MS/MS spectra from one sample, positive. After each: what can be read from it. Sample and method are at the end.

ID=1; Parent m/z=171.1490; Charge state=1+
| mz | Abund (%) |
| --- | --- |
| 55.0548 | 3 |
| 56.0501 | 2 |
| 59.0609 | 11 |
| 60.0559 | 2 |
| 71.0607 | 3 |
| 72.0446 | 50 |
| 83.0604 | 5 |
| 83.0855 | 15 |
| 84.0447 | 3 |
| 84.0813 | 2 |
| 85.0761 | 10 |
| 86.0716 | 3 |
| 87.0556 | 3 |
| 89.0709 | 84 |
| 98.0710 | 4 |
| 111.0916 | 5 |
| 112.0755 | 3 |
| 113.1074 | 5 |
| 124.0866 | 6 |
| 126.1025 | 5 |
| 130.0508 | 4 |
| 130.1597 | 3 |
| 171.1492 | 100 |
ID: Tentatively 3-Cyclohexyl-1,1-dimethylurea, CN(C)C(=O)NC1CCCCC1 or a related isomer (C9H18N2O, [M+H]+). Elutes at 2.7 min.
Chance of each structure for C9H18N2O [M+H]+: 3-Cyclohexyl-1,1-dimethylurea, CN(C)C(=O)NC1CCCCC1: 0.32; something else: 0.68

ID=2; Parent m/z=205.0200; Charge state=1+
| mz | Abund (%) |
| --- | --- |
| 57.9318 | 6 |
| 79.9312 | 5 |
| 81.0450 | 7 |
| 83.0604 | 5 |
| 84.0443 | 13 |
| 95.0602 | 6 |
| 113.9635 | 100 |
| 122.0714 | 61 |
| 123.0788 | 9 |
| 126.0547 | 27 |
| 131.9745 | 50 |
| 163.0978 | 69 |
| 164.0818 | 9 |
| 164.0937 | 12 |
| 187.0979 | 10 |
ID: Reads as inorganic or metal-containing ion. A better scan would help confirm this. Elutes at 2.7 min.

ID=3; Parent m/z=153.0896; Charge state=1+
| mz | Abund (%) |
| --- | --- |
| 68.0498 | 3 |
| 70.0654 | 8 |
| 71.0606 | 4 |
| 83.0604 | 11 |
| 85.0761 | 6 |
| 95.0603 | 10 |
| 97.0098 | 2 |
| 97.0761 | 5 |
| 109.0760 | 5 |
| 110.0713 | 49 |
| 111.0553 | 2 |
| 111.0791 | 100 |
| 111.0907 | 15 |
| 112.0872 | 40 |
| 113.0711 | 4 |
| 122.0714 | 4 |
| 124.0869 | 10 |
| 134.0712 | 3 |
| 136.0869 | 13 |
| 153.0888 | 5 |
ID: Losses from the precursor: C2H2O to 111.0791. Low-mass fragments fit 136.0869 C7H10N3+, 124.0869 C6H10N3+, 110.0713 C5H8N3+, 97.0761 C5H9N2+, 95.0603 C5H7N2+, 85.0761 C4H9N2+, 83.0604 C4H7N2+. Elutes at 2.8 min.

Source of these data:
Acquired on: Q Exactive
Method: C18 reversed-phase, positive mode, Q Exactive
Run type: blank
Project: SEED - - part 1 Jan 2018
